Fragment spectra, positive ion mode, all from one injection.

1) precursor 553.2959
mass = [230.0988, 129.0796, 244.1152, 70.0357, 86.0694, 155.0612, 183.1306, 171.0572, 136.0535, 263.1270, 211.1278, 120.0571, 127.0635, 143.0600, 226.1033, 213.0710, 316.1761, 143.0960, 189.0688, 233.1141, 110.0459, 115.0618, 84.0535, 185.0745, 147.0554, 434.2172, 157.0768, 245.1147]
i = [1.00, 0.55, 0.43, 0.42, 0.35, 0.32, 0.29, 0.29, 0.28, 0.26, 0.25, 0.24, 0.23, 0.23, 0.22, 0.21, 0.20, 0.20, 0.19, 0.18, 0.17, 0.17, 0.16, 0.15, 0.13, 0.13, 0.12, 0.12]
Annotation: Fragments with one fitting formula: 143.0600 C9H7N2+. No formula scored well. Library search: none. Observed at 169 s.

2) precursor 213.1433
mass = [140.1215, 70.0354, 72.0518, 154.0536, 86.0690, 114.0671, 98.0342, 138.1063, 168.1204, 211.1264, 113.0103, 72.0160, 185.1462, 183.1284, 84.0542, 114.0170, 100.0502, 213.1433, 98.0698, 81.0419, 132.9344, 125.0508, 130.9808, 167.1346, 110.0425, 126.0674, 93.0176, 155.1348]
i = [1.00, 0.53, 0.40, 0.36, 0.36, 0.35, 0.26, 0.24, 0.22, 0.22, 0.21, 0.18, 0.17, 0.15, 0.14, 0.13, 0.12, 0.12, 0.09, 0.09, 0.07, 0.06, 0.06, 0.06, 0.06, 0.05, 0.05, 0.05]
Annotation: Mass differences fit CH3NO to 168.1204. No formula scored well. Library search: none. Observed at 181 s.

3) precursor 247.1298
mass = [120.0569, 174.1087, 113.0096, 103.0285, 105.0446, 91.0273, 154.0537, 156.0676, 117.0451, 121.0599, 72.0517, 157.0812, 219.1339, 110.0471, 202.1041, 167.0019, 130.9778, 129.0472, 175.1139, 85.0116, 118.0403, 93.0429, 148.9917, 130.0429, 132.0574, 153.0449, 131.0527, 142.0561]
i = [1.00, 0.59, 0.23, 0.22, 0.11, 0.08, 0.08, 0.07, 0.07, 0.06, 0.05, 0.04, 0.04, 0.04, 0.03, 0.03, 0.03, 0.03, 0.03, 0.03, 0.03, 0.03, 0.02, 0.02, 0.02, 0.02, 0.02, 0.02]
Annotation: No formula scored well. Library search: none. Observed at 189 s.

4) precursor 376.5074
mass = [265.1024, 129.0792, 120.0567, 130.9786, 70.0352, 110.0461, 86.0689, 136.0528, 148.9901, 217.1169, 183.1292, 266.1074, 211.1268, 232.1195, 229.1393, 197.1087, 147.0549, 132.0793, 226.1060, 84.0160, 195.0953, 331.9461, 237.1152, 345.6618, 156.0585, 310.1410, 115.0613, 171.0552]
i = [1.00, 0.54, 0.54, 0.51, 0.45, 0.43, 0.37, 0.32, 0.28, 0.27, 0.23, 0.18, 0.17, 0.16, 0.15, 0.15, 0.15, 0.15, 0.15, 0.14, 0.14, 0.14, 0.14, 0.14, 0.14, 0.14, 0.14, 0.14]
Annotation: Reads as inorganic or metal-containing ion. A better scan would help confirm this. Observed at 189 s.

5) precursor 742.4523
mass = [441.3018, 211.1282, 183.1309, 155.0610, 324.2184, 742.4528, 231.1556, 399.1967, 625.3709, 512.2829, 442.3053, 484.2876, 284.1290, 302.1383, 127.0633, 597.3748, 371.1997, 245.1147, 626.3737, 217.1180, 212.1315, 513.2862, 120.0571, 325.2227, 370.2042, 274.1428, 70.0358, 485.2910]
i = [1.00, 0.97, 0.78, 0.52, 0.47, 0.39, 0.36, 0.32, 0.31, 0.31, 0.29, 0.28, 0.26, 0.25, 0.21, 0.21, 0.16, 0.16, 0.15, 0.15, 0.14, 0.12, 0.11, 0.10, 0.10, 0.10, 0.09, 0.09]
label = ["", "C7H19N2O5+", "", "C10H7N2+", "C19H26N5+", "C38H60N7O8+ (precursor)", "C8H19N6O2+", "C27H27O3+", "C33H49N6O6+", "C22H38N7O7+", "", "C21H38N7O6+", "C17H18NO3+", "C17H20NO4+", "", "C32H49N6O5+", "C26H27O2+", "C11H13N6O+", "", "C9H17N2O4+", "", "", "C8H8O+•", "", "C11H28N7O7+", "", "", ""]
Annotation: Tentative composition C38H60N7O8+. The call may need more than this one scan. Observed at 212 s.
Structure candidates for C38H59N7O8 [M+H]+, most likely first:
CCC(C)C(NC(=O)C(NC(=O)C1CCCN1C(=O)C(Cc1ccccc1)NC(=O)C1CCCN1C(=O)CN)C(C)CC)C(=O)NC(C(=O)O)C(C)C: 0.11
CCC(C)C(NC(=O)C1CCCN1C(=O)C(Cc1ccccc1)NC(=O)C1CCCN1C(=O)CN)C(=O)NC(CC(C)C)C(=O)NC(C(=O)O)C(C)C: 0.06
other: 0.83

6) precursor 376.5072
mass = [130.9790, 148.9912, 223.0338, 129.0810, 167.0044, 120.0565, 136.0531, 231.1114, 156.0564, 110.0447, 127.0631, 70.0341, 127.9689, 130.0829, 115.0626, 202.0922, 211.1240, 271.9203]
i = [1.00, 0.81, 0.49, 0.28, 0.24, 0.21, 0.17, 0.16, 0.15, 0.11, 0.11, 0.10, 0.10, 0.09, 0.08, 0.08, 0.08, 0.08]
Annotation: Reads as inorganic or metal-containing ion. A better scan would help confirm this. Observed at 234 s.

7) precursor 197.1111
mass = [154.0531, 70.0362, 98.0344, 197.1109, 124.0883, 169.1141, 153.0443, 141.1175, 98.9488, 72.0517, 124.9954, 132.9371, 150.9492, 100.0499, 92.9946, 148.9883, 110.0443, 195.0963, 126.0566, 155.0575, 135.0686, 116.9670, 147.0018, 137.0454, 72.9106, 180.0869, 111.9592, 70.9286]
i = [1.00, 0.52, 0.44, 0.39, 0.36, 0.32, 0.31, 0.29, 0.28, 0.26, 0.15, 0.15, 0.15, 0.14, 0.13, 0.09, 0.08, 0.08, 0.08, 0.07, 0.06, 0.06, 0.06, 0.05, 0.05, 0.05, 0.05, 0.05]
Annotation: No formula scored well. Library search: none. Observed at 236 s.

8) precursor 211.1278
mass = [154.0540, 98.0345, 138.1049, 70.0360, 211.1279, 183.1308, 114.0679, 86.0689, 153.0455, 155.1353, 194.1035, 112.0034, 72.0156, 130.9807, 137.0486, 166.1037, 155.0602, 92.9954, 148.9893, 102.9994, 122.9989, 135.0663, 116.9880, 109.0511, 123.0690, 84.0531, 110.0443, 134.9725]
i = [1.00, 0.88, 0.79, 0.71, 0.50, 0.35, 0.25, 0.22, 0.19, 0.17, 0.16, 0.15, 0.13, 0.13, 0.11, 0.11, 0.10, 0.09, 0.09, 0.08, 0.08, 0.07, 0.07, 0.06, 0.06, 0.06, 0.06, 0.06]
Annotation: No formula scored well. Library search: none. Observed at 237 s.

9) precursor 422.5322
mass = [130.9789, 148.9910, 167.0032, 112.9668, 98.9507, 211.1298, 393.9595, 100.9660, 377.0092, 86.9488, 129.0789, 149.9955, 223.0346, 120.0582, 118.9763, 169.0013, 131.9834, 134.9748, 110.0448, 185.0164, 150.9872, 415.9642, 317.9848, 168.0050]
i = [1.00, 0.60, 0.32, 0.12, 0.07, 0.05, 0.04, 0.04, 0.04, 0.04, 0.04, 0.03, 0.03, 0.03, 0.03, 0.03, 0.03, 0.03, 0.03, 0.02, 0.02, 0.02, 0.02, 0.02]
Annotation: Reads as inorganic or metal-containing ion. Observed at 240 s.

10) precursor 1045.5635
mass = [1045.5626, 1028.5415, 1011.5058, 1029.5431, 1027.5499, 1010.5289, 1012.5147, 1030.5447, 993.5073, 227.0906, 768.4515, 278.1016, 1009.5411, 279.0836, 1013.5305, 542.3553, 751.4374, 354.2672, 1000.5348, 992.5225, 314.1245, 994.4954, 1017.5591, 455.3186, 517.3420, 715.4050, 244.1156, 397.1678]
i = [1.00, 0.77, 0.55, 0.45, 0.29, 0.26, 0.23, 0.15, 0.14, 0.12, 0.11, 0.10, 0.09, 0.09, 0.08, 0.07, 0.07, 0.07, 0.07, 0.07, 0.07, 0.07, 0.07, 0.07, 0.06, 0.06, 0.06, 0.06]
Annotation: Mass differences fit H2O to 1027.5499, 2 H2O to 1009.5411. No formula scored well. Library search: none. Observed at 254 s.

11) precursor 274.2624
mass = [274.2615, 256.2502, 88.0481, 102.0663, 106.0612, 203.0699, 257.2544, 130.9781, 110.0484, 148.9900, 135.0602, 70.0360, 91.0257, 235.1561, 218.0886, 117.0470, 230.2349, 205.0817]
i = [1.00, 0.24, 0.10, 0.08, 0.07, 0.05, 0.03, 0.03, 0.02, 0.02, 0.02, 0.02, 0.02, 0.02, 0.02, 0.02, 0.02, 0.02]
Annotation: Mass differences fit H2O to 256.2502. No formula scored well. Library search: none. Observed at 255 s.

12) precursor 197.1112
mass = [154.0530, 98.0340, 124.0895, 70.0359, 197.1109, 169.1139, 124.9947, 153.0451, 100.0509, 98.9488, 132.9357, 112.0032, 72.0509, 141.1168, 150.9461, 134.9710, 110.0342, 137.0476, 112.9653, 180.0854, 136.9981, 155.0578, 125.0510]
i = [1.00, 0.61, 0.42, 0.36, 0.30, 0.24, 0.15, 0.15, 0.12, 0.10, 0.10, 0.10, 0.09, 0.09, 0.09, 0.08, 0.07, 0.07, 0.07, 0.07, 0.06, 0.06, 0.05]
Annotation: Fragments with one fitting formula: 100.0509 C3H6N3O+. No formula scored well. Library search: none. Observed at 270 s.

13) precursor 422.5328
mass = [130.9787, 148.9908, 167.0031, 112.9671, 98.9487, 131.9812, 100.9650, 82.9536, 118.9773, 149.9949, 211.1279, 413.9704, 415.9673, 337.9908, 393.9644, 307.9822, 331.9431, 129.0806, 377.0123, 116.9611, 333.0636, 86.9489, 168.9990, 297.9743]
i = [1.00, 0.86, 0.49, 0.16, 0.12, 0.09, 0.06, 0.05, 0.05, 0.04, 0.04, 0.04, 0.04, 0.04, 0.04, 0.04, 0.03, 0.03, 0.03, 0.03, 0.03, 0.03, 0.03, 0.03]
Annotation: Reads as inorganic or metal-containing ion. Observed at 278 s.

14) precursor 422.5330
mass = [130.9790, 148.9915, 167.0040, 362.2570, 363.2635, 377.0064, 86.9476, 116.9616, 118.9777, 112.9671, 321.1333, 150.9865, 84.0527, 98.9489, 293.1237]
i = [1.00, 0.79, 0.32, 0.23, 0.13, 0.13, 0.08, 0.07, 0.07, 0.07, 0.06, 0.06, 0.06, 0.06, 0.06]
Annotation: Reads as inorganic or metal-containing ion. Observed at 316 s.

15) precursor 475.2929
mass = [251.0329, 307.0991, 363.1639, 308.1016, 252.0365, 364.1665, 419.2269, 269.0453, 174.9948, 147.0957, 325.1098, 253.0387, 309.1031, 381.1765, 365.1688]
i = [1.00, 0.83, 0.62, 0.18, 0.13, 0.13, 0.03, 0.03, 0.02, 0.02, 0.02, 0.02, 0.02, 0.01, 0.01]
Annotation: Tentative composition C26H35N8O+. Another ion of the same compound would help confirm this. Much of the strong signal is not assigned to this ion. Observed at 340 s.

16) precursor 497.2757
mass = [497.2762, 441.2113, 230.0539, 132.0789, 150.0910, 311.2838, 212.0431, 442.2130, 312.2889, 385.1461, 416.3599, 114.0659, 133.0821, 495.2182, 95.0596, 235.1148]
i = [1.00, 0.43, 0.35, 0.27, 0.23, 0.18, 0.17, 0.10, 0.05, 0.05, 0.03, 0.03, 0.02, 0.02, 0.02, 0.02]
label = ["C26H34N8NaO+ (precursor)", "C22H26N8NaO+", "", "C7H11NNa+", "C9H12NO+", "", "", "", "", "", "", "C4H8N3O+", "", "", "C5H7N2+", ""]
Annotation: Tentative composition C26H34N8NaO+. A better scan would help confirm this. Observed at 342 s.

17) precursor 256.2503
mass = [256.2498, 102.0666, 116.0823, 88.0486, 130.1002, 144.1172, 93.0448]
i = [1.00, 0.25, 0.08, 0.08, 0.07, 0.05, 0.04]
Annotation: No formula scored well. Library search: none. Observed at 355 s.

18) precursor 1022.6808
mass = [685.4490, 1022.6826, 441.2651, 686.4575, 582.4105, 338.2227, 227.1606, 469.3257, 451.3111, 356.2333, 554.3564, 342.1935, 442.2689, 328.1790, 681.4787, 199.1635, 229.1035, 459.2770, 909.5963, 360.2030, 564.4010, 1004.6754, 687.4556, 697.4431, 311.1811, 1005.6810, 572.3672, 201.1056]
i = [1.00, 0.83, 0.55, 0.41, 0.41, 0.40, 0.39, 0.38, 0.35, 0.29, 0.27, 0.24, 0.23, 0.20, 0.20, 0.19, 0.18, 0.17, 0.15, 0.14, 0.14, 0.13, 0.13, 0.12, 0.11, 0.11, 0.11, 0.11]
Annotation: No formula scored well. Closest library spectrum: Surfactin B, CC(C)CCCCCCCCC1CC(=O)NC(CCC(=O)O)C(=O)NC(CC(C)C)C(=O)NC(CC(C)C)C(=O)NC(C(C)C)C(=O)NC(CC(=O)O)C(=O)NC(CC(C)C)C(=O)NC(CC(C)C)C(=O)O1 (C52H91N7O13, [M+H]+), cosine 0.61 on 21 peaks; too weak to name it. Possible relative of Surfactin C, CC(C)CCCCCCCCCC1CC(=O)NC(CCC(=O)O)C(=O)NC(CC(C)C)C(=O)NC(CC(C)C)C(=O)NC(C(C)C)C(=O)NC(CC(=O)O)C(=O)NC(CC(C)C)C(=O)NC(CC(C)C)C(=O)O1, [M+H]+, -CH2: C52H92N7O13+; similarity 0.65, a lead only. Observed at 371 s.

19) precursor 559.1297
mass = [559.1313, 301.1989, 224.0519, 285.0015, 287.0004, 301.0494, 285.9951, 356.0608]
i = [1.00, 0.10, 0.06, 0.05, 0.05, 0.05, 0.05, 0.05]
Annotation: Tentative composition C26H25ClN6NaO3S+. A better scan would help confirm this. Observed at 372 s.
Structure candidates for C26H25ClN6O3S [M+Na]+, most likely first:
N#CCCN(C1CCCC1)S(=O)(=O)c1ccc(Nc2ncc3c(n2)-c2ccc(Cl)cc2NC(=O)C3)cc1: 0.08
[C-]#[N+]CCN(C1CCCC1)S(=O)(=O)c1ccc(Nc2ncc3c(n2)-c2ccc(Cl)cc2NC(=O)C3)cc1: 0.03
other: 0.89

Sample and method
Study organism: Skin microbe isolates
Mass spectrometer: impact HD
Run details: medium: TSB; setting: human skin isolate; material: culture extract of skin isolate; extract: SPE HLB, 100% MeOH elution
Project: Human Skin Microbiome Isolates
Tags: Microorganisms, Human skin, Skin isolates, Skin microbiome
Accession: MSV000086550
